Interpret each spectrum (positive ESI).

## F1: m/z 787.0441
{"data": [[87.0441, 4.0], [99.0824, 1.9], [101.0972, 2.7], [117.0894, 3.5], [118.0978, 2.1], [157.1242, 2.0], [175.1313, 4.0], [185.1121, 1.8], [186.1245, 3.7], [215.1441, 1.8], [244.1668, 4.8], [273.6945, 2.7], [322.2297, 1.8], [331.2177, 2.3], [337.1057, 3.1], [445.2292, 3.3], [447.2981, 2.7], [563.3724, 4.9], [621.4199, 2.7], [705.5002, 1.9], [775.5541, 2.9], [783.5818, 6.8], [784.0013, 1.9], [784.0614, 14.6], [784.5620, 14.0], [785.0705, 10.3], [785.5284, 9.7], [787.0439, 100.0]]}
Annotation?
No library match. Formula: undetermined. Low-mass fragments fit 118.0978 C4H12N3O+, 87.0441 C4H7O2+. Observed at 8.5 min.

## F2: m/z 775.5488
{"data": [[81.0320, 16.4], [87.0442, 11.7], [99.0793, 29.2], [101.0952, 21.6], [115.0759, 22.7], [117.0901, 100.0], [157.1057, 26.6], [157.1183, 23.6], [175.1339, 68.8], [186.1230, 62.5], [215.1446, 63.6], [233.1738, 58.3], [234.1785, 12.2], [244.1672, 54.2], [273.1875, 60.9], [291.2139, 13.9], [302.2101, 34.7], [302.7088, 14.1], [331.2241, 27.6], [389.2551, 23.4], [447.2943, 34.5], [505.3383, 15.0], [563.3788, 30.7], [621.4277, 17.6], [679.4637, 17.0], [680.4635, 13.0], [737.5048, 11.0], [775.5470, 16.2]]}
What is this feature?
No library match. Formula: undetermined. Low-mass fragments fit 115.0759 C6H11O2+, 87.0442 C4H7O2+. Observed at 8.5 min.

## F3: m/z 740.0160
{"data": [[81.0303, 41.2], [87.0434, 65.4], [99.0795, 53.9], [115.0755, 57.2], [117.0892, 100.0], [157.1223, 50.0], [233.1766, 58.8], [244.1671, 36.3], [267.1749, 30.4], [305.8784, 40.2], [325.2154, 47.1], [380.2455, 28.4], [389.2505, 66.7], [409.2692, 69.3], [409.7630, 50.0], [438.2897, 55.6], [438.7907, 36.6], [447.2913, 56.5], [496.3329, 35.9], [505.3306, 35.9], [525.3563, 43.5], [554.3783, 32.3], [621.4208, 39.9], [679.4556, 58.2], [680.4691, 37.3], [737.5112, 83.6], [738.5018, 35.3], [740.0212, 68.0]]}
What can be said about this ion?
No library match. Formula: undetermined. Low-mass fragments fit 157.1223 C9H17O2+, 115.0755 C6H11O2+, 87.0434 C4H7O2+. Observed at 8.5 min.

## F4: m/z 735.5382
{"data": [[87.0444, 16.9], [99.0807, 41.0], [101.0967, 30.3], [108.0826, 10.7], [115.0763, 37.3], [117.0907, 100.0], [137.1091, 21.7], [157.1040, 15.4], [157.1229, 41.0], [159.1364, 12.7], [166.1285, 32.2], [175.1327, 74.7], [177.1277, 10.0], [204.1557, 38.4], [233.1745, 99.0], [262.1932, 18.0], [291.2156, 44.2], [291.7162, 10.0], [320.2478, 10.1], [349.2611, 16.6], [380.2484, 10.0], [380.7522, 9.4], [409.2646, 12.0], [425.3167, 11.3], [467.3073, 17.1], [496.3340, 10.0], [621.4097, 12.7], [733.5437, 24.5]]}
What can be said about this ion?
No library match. Formula: undetermined. Low-mass fragments fit 157.1229 C9H17O2+, 101.0967 C6H13O+, 99.0807 C6H11O+, 87.0444 C4H7O2+. Observed at 8.4 min.

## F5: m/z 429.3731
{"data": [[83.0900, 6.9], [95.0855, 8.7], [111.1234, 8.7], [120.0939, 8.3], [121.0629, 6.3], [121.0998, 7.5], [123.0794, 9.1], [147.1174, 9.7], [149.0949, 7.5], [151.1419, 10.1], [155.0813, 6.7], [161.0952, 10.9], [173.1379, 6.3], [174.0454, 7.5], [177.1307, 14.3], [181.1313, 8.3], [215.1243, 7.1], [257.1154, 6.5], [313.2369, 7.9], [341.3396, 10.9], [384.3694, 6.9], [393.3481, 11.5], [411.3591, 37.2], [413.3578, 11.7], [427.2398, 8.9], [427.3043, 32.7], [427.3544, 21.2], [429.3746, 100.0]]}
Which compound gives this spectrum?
Tentative composition C29H49O2+. Observed at 8.5 min.

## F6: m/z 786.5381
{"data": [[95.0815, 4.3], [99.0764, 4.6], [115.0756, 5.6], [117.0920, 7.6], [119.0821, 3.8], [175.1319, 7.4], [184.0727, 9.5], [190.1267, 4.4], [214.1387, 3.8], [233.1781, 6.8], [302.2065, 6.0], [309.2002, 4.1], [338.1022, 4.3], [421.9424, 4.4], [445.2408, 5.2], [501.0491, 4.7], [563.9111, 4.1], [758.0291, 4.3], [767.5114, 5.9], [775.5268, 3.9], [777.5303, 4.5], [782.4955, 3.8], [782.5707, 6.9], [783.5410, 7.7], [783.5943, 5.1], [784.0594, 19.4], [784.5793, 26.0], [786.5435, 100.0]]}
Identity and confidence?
Tentative composition C46H77NO7P+. This scan alone may not settle the call. Observed at 8.5 min.

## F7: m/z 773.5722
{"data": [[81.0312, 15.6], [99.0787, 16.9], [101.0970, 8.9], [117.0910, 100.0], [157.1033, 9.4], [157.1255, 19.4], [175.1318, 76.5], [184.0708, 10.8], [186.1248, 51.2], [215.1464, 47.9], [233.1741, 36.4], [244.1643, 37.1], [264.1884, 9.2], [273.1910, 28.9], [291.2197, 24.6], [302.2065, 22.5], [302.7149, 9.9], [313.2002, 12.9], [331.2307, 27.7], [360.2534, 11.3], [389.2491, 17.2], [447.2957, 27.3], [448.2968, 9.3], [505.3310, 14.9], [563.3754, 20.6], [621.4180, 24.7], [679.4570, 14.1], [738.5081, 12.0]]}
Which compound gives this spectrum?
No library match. Formula: undetermined. Low-mass fragments fit 117.0910 C6H13O2+. Observed at 8.5 min.

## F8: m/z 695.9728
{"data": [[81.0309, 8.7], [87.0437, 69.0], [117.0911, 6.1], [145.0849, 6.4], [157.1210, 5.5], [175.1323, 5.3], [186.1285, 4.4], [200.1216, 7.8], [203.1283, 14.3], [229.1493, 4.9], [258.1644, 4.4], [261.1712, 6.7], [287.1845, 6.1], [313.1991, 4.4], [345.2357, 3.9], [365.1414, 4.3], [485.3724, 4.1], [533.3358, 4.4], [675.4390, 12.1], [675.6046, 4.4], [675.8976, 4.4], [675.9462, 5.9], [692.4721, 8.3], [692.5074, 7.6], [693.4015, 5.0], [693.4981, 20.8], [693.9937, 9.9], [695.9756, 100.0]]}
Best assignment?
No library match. Formula: undetermined. Low-mass fragments fit 117.0911 C6H13O2+, 87.0437 C4H7O2+. Observed at 8.5 min.

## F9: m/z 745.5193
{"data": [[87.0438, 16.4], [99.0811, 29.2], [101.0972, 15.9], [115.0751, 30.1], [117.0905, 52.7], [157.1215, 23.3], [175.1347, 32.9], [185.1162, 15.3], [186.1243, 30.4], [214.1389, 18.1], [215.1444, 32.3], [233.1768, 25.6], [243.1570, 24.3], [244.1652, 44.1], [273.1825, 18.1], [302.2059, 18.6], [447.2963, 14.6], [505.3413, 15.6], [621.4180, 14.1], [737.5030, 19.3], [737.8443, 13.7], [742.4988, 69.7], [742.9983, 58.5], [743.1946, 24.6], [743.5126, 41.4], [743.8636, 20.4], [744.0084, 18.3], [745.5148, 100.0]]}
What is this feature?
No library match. Formula: undetermined. Low-mass fragments fit 99.0811 C6H11O+, 87.0438 C4H7O2+. Observed at 8.5 min.

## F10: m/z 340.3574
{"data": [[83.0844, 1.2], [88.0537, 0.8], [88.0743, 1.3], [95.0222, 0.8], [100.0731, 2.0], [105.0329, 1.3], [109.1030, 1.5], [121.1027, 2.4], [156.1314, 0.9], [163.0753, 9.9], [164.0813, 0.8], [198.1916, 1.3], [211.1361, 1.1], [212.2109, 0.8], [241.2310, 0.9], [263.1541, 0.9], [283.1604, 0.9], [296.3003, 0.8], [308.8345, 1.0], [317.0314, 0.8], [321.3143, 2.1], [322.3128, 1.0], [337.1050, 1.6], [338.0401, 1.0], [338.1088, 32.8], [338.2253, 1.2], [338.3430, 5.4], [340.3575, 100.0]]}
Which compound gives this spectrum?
Tentative composition C22H46NO+. This scan alone may not settle the call. Observed at 8.6 min.

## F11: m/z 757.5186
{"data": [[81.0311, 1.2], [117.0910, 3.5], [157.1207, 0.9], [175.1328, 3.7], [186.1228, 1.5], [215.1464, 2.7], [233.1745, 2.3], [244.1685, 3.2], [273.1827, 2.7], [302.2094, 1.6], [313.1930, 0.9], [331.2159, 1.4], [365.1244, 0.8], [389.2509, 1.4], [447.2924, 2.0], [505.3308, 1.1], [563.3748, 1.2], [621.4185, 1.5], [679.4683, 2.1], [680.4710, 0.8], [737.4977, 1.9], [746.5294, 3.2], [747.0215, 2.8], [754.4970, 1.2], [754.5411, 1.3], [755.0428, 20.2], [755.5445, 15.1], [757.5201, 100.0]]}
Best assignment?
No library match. Formula: undetermined. Neutral losses: C6H6 to 679.4683. Low-mass fragments fit 117.0910 C6H13O2+. Observed at 8.4 min.

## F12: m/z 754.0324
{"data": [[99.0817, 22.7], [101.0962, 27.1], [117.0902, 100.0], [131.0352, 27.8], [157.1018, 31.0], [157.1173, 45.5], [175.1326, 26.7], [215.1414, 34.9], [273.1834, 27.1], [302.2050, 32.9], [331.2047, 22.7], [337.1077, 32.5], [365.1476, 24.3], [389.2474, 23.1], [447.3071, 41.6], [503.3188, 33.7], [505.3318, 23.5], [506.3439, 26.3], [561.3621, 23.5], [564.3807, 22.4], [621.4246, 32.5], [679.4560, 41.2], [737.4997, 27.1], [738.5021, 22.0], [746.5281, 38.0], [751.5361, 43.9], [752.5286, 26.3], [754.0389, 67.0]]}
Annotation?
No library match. Formula: undetermined. Low-mass fragments fit 157.1018 C12H13+, 101.0962 C6H13O+. Observed at 8.5 min.

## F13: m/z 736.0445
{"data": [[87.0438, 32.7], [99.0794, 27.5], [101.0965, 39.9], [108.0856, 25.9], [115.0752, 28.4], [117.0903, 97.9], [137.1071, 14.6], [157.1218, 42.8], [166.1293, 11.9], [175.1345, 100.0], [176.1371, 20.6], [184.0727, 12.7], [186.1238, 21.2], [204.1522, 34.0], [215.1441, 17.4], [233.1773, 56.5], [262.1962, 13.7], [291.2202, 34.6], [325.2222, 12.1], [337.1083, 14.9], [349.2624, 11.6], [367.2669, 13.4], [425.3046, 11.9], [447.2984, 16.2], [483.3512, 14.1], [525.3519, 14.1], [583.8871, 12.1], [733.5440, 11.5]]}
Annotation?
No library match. Formula: undetermined. Low-mass fragments fit 137.1071 C8H13N2+, 101.0965 C6H13O+, 87.0438 C4H7O2+. Observed at 8.4 min.

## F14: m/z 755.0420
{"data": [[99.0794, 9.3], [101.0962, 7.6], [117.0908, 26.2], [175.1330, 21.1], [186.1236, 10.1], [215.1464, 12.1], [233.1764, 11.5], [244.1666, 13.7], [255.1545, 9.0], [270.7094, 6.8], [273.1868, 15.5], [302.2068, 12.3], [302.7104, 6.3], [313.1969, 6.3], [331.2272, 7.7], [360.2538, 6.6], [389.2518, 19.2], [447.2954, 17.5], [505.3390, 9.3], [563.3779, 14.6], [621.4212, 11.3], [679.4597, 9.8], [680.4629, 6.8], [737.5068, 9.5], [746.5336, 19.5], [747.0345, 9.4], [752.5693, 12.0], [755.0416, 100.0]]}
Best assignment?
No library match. Formula: undetermined. Low-mass fragments fit 101.0962 C6H13O+. Observed at 8.4 min.

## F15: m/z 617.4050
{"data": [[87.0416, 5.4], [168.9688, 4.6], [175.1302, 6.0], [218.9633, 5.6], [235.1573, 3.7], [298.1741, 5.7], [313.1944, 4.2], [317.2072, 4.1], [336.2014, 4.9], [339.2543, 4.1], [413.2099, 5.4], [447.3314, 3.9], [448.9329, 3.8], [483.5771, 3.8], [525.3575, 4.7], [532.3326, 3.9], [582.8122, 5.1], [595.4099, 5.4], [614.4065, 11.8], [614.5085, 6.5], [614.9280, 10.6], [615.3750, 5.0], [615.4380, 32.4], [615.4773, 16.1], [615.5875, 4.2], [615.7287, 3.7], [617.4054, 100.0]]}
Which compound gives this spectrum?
Tentative composition C36H57O8+. This scan alone may not settle the call. Observed at 8.5 min.

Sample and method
Source: Homo sapiens
MS platform: maXis
Preparation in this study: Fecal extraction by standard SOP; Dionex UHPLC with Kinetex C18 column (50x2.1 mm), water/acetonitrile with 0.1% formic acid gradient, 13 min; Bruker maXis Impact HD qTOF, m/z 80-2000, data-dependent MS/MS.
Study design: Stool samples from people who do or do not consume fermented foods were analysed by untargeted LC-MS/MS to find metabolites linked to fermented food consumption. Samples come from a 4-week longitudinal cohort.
This injection: material: feces
Dataset: Danone fermentation study
Tags: fecal, fermentation, fermented foods
Repository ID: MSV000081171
